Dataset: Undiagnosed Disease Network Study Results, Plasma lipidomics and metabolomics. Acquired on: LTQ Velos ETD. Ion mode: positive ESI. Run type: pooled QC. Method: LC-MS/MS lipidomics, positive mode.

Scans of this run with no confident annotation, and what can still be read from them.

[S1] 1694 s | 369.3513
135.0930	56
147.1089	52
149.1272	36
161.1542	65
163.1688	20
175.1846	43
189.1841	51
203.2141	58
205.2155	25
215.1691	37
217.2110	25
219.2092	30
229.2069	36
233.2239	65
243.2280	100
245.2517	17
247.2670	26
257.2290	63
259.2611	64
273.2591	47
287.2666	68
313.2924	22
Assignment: Best ion formula, uncertain: C27H45+. This scan alone may not settle the call. Some main peaks are unassigned, so the spectrum may be mixed.

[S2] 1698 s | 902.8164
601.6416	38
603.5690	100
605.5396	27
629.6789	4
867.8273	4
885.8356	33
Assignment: Ion formula C57H108NO6+; adduct and structure open. Class: Glycerolipids. This scan alone may not settle the call.

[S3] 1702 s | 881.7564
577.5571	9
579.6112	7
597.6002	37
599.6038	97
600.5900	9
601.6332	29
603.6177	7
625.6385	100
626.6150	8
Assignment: Ion formula C55H102NaO6+; adduct and structure open. This scan alone may not settle the call.

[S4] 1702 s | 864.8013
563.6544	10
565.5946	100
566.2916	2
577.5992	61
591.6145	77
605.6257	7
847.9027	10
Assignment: Ion formula C54H106NO6+; adduct and structure open. This scan alone may not settle the call.

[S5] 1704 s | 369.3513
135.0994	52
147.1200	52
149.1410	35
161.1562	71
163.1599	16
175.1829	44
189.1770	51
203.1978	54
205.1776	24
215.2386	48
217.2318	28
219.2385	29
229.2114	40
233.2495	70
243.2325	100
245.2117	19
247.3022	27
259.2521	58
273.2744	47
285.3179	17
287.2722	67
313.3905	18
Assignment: Ion formula C27H45+; adduct and structure open. This scan alone may not settle the call. Some main peaks are unassigned, so the spectrum may be mixed.

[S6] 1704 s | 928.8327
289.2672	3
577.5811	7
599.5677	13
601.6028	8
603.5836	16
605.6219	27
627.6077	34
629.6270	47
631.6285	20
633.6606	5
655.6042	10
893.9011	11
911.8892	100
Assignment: Peaks explained: 655.6042 C44H79O3+, 629.6270 C43H81O2+, 627.6077 C43H79O2+, 605.6219 C41H81O2+. Ion formula C59H110NO6+; adduct and structure open.

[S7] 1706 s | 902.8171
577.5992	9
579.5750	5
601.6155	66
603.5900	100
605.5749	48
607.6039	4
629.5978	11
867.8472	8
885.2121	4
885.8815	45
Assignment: Best ion formula, uncertain: C57H108NO6+.

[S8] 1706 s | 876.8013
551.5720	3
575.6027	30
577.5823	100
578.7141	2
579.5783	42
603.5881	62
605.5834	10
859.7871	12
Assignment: Ion formula C55H106NO6+; adduct and structure open. Class: Glycerolipids. This scan alone may not settle the call.

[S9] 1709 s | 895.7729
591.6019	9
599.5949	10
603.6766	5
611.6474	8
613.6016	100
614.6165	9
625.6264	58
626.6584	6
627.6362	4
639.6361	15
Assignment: Ion formula C56H104NaO6+; adduct and structure open. This scan alone may not settle the call.

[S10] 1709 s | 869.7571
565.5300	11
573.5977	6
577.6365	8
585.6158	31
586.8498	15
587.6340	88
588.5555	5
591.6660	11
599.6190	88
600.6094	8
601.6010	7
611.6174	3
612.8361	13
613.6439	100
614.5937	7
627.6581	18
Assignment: Ion formula C54H102NaO6+; adduct and structure open. This scan alone may not settle the call.

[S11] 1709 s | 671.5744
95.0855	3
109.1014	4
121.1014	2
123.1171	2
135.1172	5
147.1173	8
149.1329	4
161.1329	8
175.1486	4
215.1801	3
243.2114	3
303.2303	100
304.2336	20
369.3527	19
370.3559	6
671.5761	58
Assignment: Peaks explained: 369.3527 C27H45+, 303.2303 C18H32NaO2+, 161.1329 C12H17+, 147.1173 C11H15+. A weak lead: CE 18:2, C45H76O2, [M+Na]+.

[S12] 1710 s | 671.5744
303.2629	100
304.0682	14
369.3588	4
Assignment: Ion formula C45H76NaO2+; adduct and structure open. This scan alone may not settle the call.

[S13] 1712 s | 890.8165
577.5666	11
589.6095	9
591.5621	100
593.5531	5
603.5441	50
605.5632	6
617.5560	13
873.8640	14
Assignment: Best ion formula, uncertain: C56H108NO6+.

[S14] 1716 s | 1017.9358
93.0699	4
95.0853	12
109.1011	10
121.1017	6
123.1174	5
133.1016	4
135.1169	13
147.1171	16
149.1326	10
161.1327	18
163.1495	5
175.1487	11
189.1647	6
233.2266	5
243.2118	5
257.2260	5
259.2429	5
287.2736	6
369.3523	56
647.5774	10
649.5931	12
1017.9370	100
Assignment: Fragments with one fitting formula: 161.1327 C12H17+, 147.1171 C11H15+, 135.1169 C10H15+, 109.1011 C8H13+, 95.0853 C7H11+. Formula: undetermined. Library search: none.

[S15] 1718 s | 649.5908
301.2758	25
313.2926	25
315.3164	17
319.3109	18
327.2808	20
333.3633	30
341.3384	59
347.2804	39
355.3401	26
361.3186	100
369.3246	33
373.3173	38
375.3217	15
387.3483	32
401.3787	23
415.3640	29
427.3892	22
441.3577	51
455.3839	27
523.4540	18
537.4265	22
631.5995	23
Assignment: Best ion formula, uncertain: C45H77O2+. This scan alone may not settle the call. Some main peaks are unassigned, so the spectrum may be mixed.

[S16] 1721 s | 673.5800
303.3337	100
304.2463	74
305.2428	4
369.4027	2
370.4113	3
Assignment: Best ion formula, uncertain: C45H76NaO2+. The selected precursor is its M+2 isotope peak.

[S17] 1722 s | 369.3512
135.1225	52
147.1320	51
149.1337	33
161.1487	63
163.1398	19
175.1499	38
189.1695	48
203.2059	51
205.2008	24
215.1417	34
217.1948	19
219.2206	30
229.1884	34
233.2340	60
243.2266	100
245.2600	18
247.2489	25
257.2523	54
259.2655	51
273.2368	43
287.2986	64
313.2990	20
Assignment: Ion formula C27H45+; adduct and structure open. This scan alone may not settle the call. Some main peaks are unassigned, so the spectrum may be mixed.

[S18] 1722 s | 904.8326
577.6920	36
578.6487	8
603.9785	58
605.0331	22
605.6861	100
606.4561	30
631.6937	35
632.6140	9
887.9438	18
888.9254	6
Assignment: Best ion formula, uncertain: C57H110NO6+.

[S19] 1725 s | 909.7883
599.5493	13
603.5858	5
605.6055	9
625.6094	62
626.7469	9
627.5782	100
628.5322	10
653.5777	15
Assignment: Ion formula C57H106NaO6+; adduct and structure open. This scan alone may not settle the call.

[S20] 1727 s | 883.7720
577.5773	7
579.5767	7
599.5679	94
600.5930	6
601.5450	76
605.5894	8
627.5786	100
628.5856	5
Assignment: Ion formula C55H104NaO6+; adduct and structure open. This scan alone may not settle the call.

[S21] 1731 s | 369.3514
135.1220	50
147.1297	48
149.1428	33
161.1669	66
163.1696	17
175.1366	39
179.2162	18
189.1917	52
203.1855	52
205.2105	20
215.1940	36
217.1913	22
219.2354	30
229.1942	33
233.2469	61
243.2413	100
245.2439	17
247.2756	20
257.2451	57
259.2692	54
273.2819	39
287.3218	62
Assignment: Best ion formula, uncertain: C27H45+. This scan alone may not settle the call. Some main peaks are unassigned, so the spectrum may be mixed.

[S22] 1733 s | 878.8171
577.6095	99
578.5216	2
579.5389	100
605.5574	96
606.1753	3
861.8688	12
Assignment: Ion formula C55H108NO6+; adduct and structure open. This scan alone may not settle the call.
